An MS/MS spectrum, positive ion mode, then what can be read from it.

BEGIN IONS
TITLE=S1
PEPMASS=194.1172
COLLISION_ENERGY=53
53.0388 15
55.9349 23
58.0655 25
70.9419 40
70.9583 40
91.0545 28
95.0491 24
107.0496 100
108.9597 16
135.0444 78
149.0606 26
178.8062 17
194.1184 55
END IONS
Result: Losses from the precursor: C2H7N to 149.0606, C3H9N to 135.0444. Eluted at 1368 s.

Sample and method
Organism or sample type: Rattus norvegicus
Instrument: Thermo Q Exactive Orbitrap
Preparation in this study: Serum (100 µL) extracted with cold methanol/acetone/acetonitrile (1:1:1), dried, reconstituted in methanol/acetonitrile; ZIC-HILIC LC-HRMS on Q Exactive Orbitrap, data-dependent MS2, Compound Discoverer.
Material: serum
Treatment: vehicle (saline)
Time: 3 weeks treatment
Health: control (group housed)
Run details: group: Control
Dataset: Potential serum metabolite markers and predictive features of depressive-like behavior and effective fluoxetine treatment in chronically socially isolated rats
